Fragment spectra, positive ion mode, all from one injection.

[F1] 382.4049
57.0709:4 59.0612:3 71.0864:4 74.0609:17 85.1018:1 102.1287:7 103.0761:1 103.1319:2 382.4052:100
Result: [M+H]+ of C25H51NO; a weak lead is N-docosyl-N-methylacetamide, CCCCCCCCCCCCCCCCCCCCCCN(C)C(C)=O or something close to it. A better scan would help confirm this. Eluted at 8.2 min.
Structure candidates for C25H51NO [M+H]+, most likely first: 64% N-docosyl-N-methylacetamide, CCCCCCCCCCCCCCCCCCCCCCN(C)C(C)=O; 36% something else

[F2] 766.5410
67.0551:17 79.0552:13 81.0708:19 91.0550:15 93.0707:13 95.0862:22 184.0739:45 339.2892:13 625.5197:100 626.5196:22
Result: Main product ions: 626.5196 C40H68NO4+, 184.0739 C5H15NO4P+. Composition C43H77NO8P+; not identified further. Class: Glycerophospholipids. Eluted at 8.2 min.

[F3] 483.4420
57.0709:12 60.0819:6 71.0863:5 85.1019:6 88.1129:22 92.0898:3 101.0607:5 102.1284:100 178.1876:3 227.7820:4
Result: Composition C30H59O4+; not identified further. A better scan would help confirm this. Some main peaks are unassigned, so the spectrum may be mixed. Eluted at 8.2 min.

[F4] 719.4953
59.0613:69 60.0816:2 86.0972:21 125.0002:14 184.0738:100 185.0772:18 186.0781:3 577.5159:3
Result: Low-mass fragments fit 86.0972 C5H12N+, 59.0613 C2H7N2+. Eluted at 8.4 min.

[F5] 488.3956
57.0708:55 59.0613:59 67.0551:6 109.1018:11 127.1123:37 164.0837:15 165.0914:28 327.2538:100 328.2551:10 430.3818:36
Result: Main product ions: 327.2538 C19H35O4+, 165.0914 C10H13O2+, 127.1123 C8H15O+, 57.0708 C4H9+. Ion formula probably C27H54NO6+. Eluted at 8.2 min.

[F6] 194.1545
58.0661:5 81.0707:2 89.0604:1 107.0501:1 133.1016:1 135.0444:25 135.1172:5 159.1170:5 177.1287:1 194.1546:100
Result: Mass differences fit H2O + NH3 to 159.1170. Main product ions: 159.1170 C12H15+, 135.1172 C10H15+, 58.0661 C3H8N+. Likely formula C12H19NO ([M+H]+, ion C12H20NO+). Eluted at 8.2 min.

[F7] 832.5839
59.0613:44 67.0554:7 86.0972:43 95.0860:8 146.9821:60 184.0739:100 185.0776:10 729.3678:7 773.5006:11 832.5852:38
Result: Ion formula probably C46H84NNaO8P+. Class: Glycerophospholipids. Eluted at 8.6 min.

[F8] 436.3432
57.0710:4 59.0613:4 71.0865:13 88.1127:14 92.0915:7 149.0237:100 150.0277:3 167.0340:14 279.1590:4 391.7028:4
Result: Fragments: 167.0340 C8H7O4+, 149.0237 C8H5O3+, 71.0865 C5H11+. Likely formula C26H42O4 ([M+NH4]+, ion C26H46NO4+). Class: Benzene and substituted derivatives. Eluted at 8.2 min.
Structure candidates for C26H42O4 [M+NH4]+, most likely first: 11% Dinonyl phthalate, CCCCCCCCCOC(=O)c1ccccc1C(=O)OCCCCCCCCC; 5% Octyl decyl phthalate, CCCCCCCCCCOC(=O)c1ccccc1C(=O)OCCCCCCCC; 4% 1-O-heptyl 2-O-undecyl benzene-1,2-dicarboxylate, CCCCCCCCCCCOC(=O)c1ccccc1C(=O)OCCCCCCC; 3% bis(2-ethylheptyl) benzene-1,2-dicarboxylate, CCCCCC(CC)COC(=O)c1ccccc1C(=O)OCC(CC)CCCCC; 77% something else

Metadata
Species: Homo sapiens
Extract: chloroform/methanol (2:1)
Material: plasma
Method: positive mode (ESI+)
Project: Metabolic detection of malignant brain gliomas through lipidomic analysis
Tags: Malignant brain gliomas, Lipidomics
Repository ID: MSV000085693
